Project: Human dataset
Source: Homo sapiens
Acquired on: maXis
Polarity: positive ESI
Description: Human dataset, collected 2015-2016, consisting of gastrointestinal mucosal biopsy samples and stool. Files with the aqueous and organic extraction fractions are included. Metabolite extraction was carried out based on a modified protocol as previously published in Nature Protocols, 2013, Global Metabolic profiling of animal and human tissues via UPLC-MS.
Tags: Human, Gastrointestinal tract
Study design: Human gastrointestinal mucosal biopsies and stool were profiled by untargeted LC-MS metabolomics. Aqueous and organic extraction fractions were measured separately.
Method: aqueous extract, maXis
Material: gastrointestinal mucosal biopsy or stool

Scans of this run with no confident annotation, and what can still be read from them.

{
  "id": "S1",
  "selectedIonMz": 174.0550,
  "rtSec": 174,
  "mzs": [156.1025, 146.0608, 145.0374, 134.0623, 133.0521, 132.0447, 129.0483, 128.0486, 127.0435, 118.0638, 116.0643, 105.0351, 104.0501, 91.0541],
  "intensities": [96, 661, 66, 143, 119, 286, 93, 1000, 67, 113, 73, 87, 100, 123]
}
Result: Tentative composition C10H8NO2+. Another ion of the same compound would help confirm this. Estimated probability 0.77.
Assigned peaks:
  146.0608 C9H8NO+ (loss of CO)
  133.0521 C8H7NO+•
  132.0447 C8H6NO+ (loss of C2H2O)
  128.0486 C9H6N+ (loss of CH2O2)
  104.0501 C7H6N+ (loss of C3H2O2)
  91.0541 C7H7+ (loss of C3HNO2)

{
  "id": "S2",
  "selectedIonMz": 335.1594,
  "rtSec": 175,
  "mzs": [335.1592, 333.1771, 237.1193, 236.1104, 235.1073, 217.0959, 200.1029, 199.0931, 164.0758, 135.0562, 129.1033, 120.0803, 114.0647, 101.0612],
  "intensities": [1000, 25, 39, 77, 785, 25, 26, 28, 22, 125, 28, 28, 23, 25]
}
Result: Likely formula C17H22N2O5 ([M+H]+, ion C17H23N2O5+). A better scan would help confirm this. Estimated probability 0.77.
Assigned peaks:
  335.1592 precursor
  235.1073 C12H15N2O3+

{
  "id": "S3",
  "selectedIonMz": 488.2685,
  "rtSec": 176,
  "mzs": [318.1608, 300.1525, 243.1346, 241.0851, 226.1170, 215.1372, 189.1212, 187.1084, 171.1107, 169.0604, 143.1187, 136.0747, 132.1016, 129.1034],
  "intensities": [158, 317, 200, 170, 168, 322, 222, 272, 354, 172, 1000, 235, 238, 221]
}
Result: Likely formula C21H37N5O8 ([M+H]+, ion C21H38N5O8+). A better scan would help confirm this. Estimated probability 0.85.
Assigned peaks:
  318.1608 C8H24N5O8+
  243.1346 C11H19N2O4+
  241.0851 C15H13O3+
  187.1084 C8H15N2O3+
  169.0604 C7H9N2O3+
  143.1187 C7H15N2O+
  136.0747 C8H10NO+
  132.1016 C6H14NO2+

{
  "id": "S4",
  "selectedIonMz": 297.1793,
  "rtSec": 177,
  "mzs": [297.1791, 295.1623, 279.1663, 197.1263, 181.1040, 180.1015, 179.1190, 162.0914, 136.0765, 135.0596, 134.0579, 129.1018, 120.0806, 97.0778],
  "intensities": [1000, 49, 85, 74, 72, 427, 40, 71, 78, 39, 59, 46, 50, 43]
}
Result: Likely formula C15H24N2O4 ([M+H]+, ion C15H25N2O4+). A better scan would help confirm this. Estimated probability 0.76.
Assigned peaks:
  297.1791 precursor
  180.1015 C10H14NO2+
  162.0914 C10H12NO+
  136.0765 C8H10NO+
  129.1018 C6H13N2O+
  120.0806 C8H10N+

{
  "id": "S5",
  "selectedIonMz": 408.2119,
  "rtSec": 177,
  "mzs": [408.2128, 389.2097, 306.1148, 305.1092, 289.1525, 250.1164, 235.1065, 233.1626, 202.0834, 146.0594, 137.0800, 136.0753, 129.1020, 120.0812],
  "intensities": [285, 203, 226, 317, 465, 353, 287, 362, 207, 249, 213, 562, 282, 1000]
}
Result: Small ions: 136.0753 C8H10NO+, 129.1020 C6H13N2O+, 120.0812 C8H10N+. Tentative formulas, best first: C20H30N3O6+ (70% of fragment height).

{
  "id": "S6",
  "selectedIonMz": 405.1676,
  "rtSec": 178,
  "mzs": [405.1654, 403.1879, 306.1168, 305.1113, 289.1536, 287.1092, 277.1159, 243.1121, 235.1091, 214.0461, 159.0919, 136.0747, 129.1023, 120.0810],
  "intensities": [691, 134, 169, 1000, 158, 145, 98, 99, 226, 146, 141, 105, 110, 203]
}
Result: Small ions: 159.0919 C10H11N2+, 129.1023 C6H13N2O+, 120.0810 C8H10N+.

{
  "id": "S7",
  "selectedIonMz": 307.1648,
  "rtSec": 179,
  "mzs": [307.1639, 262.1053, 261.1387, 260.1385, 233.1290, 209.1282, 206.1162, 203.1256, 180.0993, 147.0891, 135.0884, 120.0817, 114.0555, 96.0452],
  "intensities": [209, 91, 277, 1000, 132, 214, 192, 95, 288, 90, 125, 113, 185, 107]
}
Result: Tentative composition C16H23N2O4+. The call may need more than this one scan.

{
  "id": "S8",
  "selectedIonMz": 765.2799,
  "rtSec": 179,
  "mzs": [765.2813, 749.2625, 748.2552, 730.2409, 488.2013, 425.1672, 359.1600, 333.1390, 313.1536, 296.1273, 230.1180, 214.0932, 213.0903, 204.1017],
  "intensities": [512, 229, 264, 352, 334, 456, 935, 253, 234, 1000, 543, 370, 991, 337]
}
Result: [M+H]+ of C34H44N4O16; a weak lead is NCc1cc(COc2ccc(CCNC(=O)CCC(NC(=O)CCC(NC(=O)C(O)CC(C(=O)O)C(CCC(=O)O)C(=O)O)C(=O)O)C(=O)O)cc2)co1 or something close to it. Estimated probability 0.51.
Structure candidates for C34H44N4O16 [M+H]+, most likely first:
  NCc1cc(COc2ccc(CCNC(=O)CCC(NC(=O)CCC(NC(=O)C(O)CC(C(=O)O)C(CCC(=O)O)C(=O)O)C(=O)O)C(=O)O)cc2)co1: 12%
  not listed: 88%
Assigned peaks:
  765.2813 precursor
  749.2625 C34H43N3O16+•
  748.2552 C34H42N3O16+ (loss of NH3)
  488.2013 C24H30N3O8+
  425.1672 C18H25N4O8+
  359.1600 C19H23N2O5+
  313.1536 C18H21N2O3+
  296.1273 C18H18NO3+
  230.1180 C14H16NO2+
  213.0903 C14H13O2+
  204.1017 C12H14NO2+

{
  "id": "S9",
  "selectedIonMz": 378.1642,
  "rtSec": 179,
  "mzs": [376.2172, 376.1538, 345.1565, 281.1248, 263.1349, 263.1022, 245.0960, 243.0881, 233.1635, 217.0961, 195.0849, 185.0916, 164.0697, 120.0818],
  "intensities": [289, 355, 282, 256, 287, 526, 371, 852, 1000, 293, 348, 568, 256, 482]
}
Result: Tentative composition C18H24N3O6+. A better scan would help confirm this.

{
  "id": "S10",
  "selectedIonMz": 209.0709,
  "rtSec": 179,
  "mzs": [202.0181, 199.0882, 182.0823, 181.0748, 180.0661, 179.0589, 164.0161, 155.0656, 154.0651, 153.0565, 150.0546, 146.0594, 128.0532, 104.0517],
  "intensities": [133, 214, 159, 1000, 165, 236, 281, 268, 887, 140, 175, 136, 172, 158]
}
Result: Ion formula C13H9N2O+; adduct and structure open. A better scan would help confirm this.

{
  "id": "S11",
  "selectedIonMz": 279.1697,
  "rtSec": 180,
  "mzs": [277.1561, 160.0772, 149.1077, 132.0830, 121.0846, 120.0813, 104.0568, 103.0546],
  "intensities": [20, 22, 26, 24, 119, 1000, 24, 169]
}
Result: Likely formula C15H22N2O3 ([M+H]+, ion C15H23N2O3+). Likely class: Carboxylic acids and derivatives. A better scan would help confirm this. Estimated probability 0.77.
Assigned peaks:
  120.0813 C8H10N+
  103.0546 C8H7+

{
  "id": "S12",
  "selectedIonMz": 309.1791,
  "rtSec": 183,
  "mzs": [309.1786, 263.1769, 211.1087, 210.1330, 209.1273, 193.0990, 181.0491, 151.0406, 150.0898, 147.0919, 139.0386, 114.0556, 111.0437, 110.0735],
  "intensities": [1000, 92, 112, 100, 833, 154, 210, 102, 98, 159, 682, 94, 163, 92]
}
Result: Small ions: 147.0919 C9H11N2+, 139.0386 C7H7O3+, 111.0437 C6H7O2+. Tentative formulas, best first: C16H25N2O4+ (43% of fragment height).

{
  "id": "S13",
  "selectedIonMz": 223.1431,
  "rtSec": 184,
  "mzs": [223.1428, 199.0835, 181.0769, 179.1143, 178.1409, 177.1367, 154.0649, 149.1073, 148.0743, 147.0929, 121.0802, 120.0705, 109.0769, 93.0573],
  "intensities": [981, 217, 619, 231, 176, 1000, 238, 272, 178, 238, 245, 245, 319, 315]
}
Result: Tentative composition C12H19N2O2+.

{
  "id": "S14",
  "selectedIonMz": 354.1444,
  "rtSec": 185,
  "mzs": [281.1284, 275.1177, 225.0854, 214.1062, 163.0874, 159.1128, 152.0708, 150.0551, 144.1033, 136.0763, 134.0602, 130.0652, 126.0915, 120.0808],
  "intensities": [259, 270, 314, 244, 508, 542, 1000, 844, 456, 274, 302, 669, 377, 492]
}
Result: Likely metal adduct ion. Estimated probability 0.52.

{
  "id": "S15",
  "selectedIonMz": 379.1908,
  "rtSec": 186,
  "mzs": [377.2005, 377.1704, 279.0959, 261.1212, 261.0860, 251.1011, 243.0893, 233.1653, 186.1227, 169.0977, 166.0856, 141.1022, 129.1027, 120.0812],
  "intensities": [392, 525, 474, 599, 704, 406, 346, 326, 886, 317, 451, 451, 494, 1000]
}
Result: Small ions: 141.1022 C7H13N2O+, 129.1027 C6H13N2O+, 120.0812 C8H10N+.

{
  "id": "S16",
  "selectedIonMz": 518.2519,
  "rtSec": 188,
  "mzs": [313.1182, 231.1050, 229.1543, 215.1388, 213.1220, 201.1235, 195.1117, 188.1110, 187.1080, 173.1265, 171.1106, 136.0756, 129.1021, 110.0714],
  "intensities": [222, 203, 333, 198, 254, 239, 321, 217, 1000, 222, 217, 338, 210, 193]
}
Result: Small ions: 136.0756 C8H10NO+, 129.1021 C6H13N2O+, 110.0714 C5H8N3+.

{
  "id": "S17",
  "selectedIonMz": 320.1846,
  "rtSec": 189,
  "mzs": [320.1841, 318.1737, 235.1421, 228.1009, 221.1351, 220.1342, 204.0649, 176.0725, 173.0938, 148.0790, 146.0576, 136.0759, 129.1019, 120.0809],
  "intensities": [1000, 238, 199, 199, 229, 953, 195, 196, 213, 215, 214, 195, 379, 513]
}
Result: Likely formula C18H25NO4 ([M+H]+, ion C18H26NO4+).

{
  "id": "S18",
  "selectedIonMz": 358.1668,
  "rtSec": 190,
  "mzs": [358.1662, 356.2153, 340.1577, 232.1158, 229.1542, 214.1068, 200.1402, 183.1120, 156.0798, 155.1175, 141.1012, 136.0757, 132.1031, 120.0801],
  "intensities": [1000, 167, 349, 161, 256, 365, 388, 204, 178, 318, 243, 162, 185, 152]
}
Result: Precursor loses H2O to 340.1577. Small ions: 155.1175 C8H15N2O+, 136.0757 C8H10NO+, 120.0801 C8H10N+.

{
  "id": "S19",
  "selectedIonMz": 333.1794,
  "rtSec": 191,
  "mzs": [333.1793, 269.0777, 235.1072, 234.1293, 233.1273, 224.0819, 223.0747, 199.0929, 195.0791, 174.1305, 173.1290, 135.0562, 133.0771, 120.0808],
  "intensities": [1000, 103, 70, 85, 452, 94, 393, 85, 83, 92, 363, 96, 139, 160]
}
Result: Likely formula C18H24N2O4 ([M+H]+, ion C18H25N2O4+). A better scan would help confirm this. Estimated probability 0.73.
Assigned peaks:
  333.1793 precursor
  235.1072 C12H15N2O3+ (loss of C6H10O)
  233.1273 C13H17N2O2+
  223.0747 C15H11O2+
  173.1290 C8H17N2O2+
  120.0808 C8H10N+

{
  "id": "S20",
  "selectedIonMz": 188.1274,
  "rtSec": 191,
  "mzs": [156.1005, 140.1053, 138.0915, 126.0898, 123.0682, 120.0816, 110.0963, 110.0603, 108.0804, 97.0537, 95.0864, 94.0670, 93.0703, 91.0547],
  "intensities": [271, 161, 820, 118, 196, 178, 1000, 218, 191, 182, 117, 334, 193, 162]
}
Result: Likely formula C9H17NO3 ([M+H]+, ion C9H18NO3+). A better scan would help confirm this. Estimated probability 0.87.
Assigned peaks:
  138.0915 C8H12NO+ (loss of CH6O2)
  123.0682 C7H9NO+•
  120.0816 C8H10N+ (loss of CH8O3)
  110.0963 C7H12N+ (loss of C2H6O3)
  110.0603 C6H8NO+ (loss of C3H10O2)
  108.0804 C7H10N+ (loss of C2H8O3)
  95.0864 C7H11+ (loss of C2H7NO3)
  93.0703 C7H9+ (loss of C2H9NO3)
  91.0547 C7H7+ (loss of C2H11NO3)

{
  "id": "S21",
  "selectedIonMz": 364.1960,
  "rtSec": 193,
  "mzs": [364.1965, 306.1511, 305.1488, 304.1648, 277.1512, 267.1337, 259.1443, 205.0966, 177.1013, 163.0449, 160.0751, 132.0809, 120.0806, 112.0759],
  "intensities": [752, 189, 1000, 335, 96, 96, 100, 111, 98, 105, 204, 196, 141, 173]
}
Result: Likely metal adduct ion. Estimated probability 0.50.

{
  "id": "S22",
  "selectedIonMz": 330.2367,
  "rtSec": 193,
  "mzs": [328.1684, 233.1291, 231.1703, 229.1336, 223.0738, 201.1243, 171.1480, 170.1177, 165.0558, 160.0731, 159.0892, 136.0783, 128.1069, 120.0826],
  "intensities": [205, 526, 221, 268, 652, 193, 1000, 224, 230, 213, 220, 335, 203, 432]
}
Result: Tentative composition C16H32N3O4+. A better scan would help confirm this. Some main peaks are unassigned, so the spectrum may be mixed.

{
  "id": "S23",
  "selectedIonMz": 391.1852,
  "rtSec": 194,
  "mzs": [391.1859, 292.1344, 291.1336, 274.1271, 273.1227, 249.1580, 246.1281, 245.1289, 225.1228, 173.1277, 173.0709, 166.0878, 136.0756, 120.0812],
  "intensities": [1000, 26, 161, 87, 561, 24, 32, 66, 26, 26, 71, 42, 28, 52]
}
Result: Precursor loses C6H10O4 to 245.1289. Tentative formulas, best first: C20H27N2O6+ (78% of fragment height). Top candidate: [M+H]+ of C20H26N2O6. Assuming C20H27N2O6+: main product ions: 291.1336 C15H19N2O4+, 273.1227 C15H17N2O3+, 246.1281 C18H16N+, 245.1289 C14H17N2O2+, 225.1228 C11H17N2O3+, 173.1277 C8H17N2O2+, 173.0709 C10H9N2O+, 136.0756 C8H10NO+, 120.0812 C8H10N+.

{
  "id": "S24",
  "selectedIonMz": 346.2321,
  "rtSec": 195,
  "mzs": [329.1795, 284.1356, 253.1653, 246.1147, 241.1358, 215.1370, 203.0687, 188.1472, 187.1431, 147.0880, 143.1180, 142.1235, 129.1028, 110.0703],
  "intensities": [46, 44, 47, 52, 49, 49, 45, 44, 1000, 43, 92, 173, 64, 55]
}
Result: Tentative composition C16H32N3O5+. Likely class: Carboxylic acids and derivatives. Estimated probability 0.59.
Structure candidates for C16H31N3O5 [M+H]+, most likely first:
  Thr-Leu-Leu, CC(C)CC(NC(=O)C(CC(C)C)NC(=O)C(N)C(C)O)C(=O)O: 19%
  Thr-Ile-Leu, CCC(C)C(NC(=O)C(N)C(C)O)C(=O)NC(CC(C)C)C(=O)O: 8%
  Thr-Leu-Ile, CCC(C)C(NC(=O)C(CC(C)C)NC(=O)C(N)C(C)O)C(=O)O: 7%
  Thr-Ile-Ile, CCC(C)C(NC(=O)C(NC(=O)C(N)C(C)O)C(C)CC)C(=O)O: 6%
  not listed: 60%
Assigned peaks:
  187.1431 C9H19N2O2+
  143.1180 C7H15N2O+
  129.1028 C6H13N2O+
  110.0703 C5H8N3+

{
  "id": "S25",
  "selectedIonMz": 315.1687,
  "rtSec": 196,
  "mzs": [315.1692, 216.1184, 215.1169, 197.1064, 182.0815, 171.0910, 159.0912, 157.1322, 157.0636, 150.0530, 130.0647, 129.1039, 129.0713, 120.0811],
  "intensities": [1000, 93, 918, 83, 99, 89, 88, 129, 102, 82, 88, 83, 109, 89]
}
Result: Tentative composition C18H23N2O3+. A better scan would help confirm this. Estimated probability 0.78.
Structure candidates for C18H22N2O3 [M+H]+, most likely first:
  CN1CCC(c2cn(C(=O)OC(C)(C)C)c3ccccc23)C1=O: 10%
  not listed: 90%
Assigned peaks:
  315.1692 precursor
  215.1169 C13H15N2O+
  197.1064 C13H13N2+
  182.0815 C9H12NO3+
  171.0910 C11H11N2+
  159.0912 C10H11N2+
  157.0636 C11H9O+
  130.0647 C9H8N+
  120.0811 C8H10N+

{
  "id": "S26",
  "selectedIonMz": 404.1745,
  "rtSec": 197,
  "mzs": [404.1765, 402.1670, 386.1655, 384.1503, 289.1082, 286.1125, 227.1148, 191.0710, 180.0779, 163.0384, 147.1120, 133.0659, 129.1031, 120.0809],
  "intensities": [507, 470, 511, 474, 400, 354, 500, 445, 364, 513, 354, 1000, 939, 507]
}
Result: Precursor loses H2O to 386.1655. Small ions: 147.1120 C6H15N2O2+, 120.0809 C8H10N+.

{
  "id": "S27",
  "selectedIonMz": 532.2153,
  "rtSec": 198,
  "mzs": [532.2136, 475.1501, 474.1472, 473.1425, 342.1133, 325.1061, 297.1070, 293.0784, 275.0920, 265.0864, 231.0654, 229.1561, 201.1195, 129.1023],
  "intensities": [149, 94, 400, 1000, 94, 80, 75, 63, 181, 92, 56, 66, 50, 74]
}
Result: Precursor loses C3H9N to 473.1425. Small ions: 129.1023 C6H13N2O+.

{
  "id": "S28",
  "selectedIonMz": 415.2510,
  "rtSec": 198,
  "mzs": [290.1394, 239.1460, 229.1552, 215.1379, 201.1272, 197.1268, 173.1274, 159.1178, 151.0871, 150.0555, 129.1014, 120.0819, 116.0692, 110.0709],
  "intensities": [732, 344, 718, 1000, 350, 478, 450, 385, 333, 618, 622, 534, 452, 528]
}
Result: Small ions: 151.0871 C8H11N2O+, 110.0709 C5H8N3+.

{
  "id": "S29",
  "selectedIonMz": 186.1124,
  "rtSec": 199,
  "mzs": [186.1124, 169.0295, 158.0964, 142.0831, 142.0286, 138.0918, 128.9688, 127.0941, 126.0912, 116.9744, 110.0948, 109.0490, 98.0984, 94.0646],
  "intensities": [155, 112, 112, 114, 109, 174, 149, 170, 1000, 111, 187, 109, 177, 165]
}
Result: Tentative composition C9H16NO3+.
